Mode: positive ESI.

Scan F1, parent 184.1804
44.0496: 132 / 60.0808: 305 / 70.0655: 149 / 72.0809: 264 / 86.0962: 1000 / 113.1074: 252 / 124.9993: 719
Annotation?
Tentative composition C10H22N3+. Confidence 0.84. The spectrum may be mixed. RT 940 s. Collision energy 50.
Peaks:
44.0496 = C2H6N+ loss of C8H16N2
60.0808 = C3H10N+ loss of C7H12N2
70.0655 = C4H8N+ loss of C6H14N2
72.0809 = C4H10N+ loss of C6H12N2
86.0962 = C5H12N+ loss of C5H10N2
113.1074 = C6H13N2+ loss of C4H9N

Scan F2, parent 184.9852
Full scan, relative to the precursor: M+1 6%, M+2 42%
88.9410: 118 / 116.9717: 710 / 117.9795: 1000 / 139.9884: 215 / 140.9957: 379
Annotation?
Likely inorganic or metal-containing ion. Confidence 0.65. RT 940 s. Collision energy 50.

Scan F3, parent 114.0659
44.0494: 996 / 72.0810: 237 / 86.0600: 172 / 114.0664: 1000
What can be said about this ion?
[M+H]+ of C4H7N3O, probably Creatinine, CN1CC(=O)NC1=N. Confidence 0.86. RT 941 s. Collision energy 50.
Peaks:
44.0494 = C2H6N+ loss of C2H2N2O
114.0664 = C4H8N3O+ (precursor)
Chance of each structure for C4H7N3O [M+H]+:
Creatinine, CN1CC(=O)NC1=N 0.86
not listed 0.14

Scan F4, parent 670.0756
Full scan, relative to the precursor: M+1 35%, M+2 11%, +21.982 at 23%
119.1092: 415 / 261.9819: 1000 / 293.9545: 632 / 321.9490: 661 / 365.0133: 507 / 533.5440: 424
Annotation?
Likely inorganic or metal-containing ion. Confidence 0.65. RT 941 s. Collision energy 50.

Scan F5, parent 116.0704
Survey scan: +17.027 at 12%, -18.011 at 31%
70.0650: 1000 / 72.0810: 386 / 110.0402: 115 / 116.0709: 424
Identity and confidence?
Ion C5H10NO2+, likely [M+H]+ of C5H9NO2; structure open. Confidence 0.83. RT 942 s. Collision energy 50.
Peaks:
70.0650 = C4H8N+ loss of CH2O2
72.0810 = C4H10N+ loss of CO2
116.0709 = C5H10NO2+ (precursor)
Chance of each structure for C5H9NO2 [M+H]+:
Proline, O=C(O)C1CCCN1 0.34
not listed 0.66

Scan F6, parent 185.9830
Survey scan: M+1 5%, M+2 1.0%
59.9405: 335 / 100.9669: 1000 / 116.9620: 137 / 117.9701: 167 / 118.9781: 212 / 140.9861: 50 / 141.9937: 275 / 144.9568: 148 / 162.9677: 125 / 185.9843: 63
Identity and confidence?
Likely inorganic or metal-containing ion. Confidence 0.80. RT 942 s. Collision energy 50.

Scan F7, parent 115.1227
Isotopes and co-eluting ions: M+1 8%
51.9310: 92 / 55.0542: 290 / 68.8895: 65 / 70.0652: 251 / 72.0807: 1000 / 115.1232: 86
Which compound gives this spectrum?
Ion C6H15N2+, likely [M+H]+ of C6H14N2; structure open. Confidence 0.73. RT 942 s. Collision energy 50.
Peaks:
55.0542 = C4H7+ loss of C2H8N2
70.0652 = C4H8N+ loss of C2H7N
72.0807 = C4H10N+ loss of C2H5N
115.1232 = C6H15N2+ (precursor)
Chance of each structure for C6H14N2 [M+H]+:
2,4,5-trimethylimidazolidine, CC1NC(C)C(C)N1 0.05
2-methyl-1,3-diazepane, CC1NCCCCN1 0.04
N'-ethenylbutane-1,4-diamine, C=CNCCCCN 0.04
2-(aziridin-1-yl)-2-methylpropan-1-amine, CC(C)(CN)N1CC1 0.03
not listed 0.84

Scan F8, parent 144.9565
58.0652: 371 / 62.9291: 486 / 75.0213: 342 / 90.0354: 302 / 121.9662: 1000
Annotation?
Likely inorganic or metal-containing ion. A better scan would help confirm this. Confidence 0.78. RT 943 s. Collision energy 50.

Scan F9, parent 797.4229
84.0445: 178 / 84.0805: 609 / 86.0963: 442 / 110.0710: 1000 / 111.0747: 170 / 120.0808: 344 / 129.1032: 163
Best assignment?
No confident formula. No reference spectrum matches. The spectrum may be mixed. RT 943 s. Collision energy 50.

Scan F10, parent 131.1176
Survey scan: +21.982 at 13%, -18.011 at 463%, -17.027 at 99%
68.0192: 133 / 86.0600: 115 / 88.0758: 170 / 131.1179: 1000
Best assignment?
Ion C6H15N2O+, likely [M+H]+ of C6H14N2O; structure open. Confidence 0.87. RT 943 s. Collision energy 50.
Peaks:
86.0600 = C4H8NO+ loss of C2H7N
88.0758 = C4H10NO+ loss of C2H5N
131.1179 = C6H15N2O+ (precursor)

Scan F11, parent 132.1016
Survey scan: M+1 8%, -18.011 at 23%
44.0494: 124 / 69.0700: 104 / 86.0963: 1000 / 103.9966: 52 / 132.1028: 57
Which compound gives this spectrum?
[M+H]+ of C6H13NO2; probably Leucine, CC(C)CC(N)C(=O)O or a near isomer. Confidence 0.82. RT 943 s. Collision energy 50.
Peaks:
44.0494 = C2H6N+ loss of C4H8O2
69.0700 = C5H9+ loss of CH5NO2
86.0963 = C5H12N+ loss of CH2O2
132.1028 = C6H14NO2+ (precursor)
Chance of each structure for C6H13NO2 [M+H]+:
Leucine, CC(C)CC(N)C(=O)O 0.82
not listed 0.18

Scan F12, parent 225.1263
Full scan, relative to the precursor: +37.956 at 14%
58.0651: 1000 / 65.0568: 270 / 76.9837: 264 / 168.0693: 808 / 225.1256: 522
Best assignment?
Ion C8H21N2O3S+, likely [M+H]+ of C8H20N2O3S; structure open. Confidence 0.79. RT 943 s. Collision energy 50.
Peaks:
58.0651 = C3H8N+ loss of C5H13NO3S
168.0693 = C5H14NO3S+ loss of C3H7N
225.1256 = C8H21N2O3S+ (precursor)

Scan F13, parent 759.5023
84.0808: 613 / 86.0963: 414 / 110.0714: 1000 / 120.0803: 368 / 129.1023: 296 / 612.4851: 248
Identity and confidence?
No confident formula. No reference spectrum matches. The spectrum may be mixed. RT 943 s. Collision energy 50.

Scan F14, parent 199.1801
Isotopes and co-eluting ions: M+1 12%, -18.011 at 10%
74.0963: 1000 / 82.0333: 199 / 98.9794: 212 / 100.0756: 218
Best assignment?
Ion C11H23N2O+, likely [M+H]+ of C11H22N2O; structure open. Likely class: Organic carbonic acids and derivatives. Confidence 0.74. RT 943 s. Collision energy 50.
Peaks:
74.0963 = C4H12N+ loss of C7H11NO
100.0756 = C5H10NO+ loss of C6H13N
Chance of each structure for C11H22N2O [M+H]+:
3-cyclohexyl-1,1-diethylurea, CCN(CC)C(=O)NC1CCCCC1 0.28
not listed 0.72

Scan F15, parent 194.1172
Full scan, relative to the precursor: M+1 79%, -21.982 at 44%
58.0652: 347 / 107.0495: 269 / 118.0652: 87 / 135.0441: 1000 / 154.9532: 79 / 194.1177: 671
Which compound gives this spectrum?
Losses from the precursor: C3H9N to 135.0441. No confident formula. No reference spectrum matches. RT 944 s. Collision energy 50.

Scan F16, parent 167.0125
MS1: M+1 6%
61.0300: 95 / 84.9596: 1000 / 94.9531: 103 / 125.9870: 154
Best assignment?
Likely inorganic or metal-containing ion. Confidence 0.65. RT 944 s. Collision energy 50.

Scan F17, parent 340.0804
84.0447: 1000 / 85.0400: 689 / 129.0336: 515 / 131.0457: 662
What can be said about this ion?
[M+H]+ of C10H17N3O8S; a weak lead is NC(CCC(=O)NC(CS(=O)O)C(=O)NCC(=O)O)C(=O)O or something close to it. A better scan would help confirm this. Confidence 0.69. RT 945 s. Collision energy 50.
Peaks:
84.0447 = C4H6NO+
85.0400 = C3H5N2O+
129.0336 = C9H5O+
131.0457 = C4H7N2O3+
Chance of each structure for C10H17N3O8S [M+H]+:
NC(CCC(=O)NC(CS(=O)O)C(=O)NCC(=O)O)C(=O)O 0.69
not listed 0.31

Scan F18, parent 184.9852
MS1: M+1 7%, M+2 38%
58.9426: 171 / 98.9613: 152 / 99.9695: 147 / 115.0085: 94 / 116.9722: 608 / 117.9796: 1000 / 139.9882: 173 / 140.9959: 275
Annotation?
Likely inorganic or metal-containing ion. Confidence 0.80. RT 945 s. Collision energy 50.

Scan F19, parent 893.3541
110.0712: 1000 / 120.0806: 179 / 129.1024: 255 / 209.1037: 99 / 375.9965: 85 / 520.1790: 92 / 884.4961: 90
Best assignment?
No confident formula. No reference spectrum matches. The spectrum may be mixed. RT 945 s. Collision energy 50.

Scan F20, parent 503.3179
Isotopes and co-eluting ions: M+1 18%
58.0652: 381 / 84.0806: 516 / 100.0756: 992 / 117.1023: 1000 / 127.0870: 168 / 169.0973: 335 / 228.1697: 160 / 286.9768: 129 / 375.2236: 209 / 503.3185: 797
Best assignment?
No confident formula. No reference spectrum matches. RT 945 s. Collision energy 50.

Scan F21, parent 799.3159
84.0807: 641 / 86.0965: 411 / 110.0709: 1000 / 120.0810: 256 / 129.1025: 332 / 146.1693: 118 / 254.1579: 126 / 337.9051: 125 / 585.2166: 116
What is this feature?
No confident formula. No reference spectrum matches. The spectrum may be mixed. RT 945 s. Collision energy 50.

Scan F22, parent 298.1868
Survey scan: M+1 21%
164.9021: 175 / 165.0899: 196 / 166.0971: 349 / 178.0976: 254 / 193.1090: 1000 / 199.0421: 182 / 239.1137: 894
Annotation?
Tentative composition C13H24N5O3+. Likely class: Carboxylic acids and derivatives. Confidence 0.76. RT 946 s. Collision energy 50.
Peaks:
165.0899 = C10H13O2+ loss of C3H11N5O
166.0971 = C8H12N3O+ loss of C5H12N2O2
178.0976 = C9H12N3O+ loss of C4H12N2O2
193.1090 = C9H13N4O+ loss of C4H11NO2
239.1137 = C10H15N4O3+ loss of C3H9N
Chance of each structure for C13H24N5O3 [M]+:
Diphthamide, C[N+](C)(C)C(CCc1nc(CC(N)C(=O)O)c[nH]1)C(N)=O 0.26
not listed 0.74

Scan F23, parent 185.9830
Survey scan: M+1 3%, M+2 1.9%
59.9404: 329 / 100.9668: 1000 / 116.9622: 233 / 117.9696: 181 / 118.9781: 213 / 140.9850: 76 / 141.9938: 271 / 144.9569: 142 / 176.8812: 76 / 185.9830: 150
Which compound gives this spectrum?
Likely inorganic or metal-containing ion. Confidence 0.80. RT 947 s. Collision energy 50.

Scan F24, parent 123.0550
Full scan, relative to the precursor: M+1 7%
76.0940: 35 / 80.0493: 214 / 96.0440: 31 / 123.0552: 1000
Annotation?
[M+H]+ of C6H6N2O; best candidate, uncertain: Nicotinamide, NC(=O)c1cccnc1. Confidence 0.51. RT 947 s. Collision energy 50.
Peaks:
80.0493 = C5H6N+ loss of HNCO
96.0440 = C5H6NO+ loss of HCN
123.0552 = C6H7N2O+ (precursor)
Chance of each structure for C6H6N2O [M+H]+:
Nicotinamide, NC(=O)c1cccnc1 0.51
Isonicotinamide, NC(=O)c1ccncc1 0.09
not listed 0.40

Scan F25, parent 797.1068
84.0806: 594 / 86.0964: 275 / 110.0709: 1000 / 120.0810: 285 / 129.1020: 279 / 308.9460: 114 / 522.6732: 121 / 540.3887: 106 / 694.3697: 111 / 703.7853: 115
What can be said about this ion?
No confident formula. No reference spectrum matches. The spectrum may be mixed. RT 947 s. Collision energy 50.

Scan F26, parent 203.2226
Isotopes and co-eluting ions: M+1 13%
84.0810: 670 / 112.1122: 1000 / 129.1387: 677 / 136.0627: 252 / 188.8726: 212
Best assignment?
Ion C10H27N4+, likely [M+H]+ of C10H26N4; structure open. Some main peaks are unassigned, so the spectrum may be mixed. RT 947 s. Collision energy 50.

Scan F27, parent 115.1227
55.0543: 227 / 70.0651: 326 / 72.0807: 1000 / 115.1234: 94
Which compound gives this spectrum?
Ion C6H15N2+, likely [M+H]+ of C6H14N2; structure open. Confidence 0.74. RT 947 s. Collision energy 50.
Peaks:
55.0543 = C4H7+ loss of C2H8N2
70.0651 = C4H8N+ loss of C2H7N
72.0807 = C4H10N+ loss of C2H5N
115.1234 = C6H15N2+ (precursor)
Chance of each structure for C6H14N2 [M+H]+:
2,4,5-trimethylimidazolidine, CC1NC(C)C(C)N1 0.05
2-methyl-1,3-diazepane, CC1NCCCCN1 0.04
N'-ethenylbutane-1,4-diamine, C=CNCCCCN 0.04
2-(aziridin-1-yl)-2-methylpropan-1-amine, CC(C)(CN)N1CC1 0.03
not listed 0.84

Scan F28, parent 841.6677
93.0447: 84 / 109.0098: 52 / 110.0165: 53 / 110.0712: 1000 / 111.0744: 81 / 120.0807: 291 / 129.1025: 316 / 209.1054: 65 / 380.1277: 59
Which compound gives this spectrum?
No confident formula. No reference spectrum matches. RT 947 s. Collision energy 50.

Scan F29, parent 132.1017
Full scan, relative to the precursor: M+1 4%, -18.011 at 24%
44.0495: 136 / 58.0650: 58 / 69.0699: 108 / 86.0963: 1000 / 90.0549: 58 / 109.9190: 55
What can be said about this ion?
[M+H]+ of C6H13NO2; probably Leucine, CC(C)CC(N)C(=O)O or a near isomer. Confidence 0.81. RT 948 s. Collision energy 50.
Peaks:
44.0495 = C2H6N+ loss of C4H8O2
58.0650 = C3H8N+ loss of C3H6O2
69.0699 = C5H9+ loss of CH5NO2
86.0963 = C5H12N+ loss of CH2O2
90.0549 = C3H8NO2+ loss of C3H6
Chance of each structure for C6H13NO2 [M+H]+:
Leucine, CC(C)CC(N)C(=O)O 0.81
not listed 0.19

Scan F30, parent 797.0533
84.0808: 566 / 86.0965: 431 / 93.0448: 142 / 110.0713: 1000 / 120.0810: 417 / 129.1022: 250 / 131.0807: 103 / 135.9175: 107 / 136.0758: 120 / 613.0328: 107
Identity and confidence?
No confident formula. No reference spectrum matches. The spectrum may be mixed. RT 948 s. Collision energy 50.

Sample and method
Instrument: Thermo Orbitrap Exploris 240
Run type: pooled QC
Run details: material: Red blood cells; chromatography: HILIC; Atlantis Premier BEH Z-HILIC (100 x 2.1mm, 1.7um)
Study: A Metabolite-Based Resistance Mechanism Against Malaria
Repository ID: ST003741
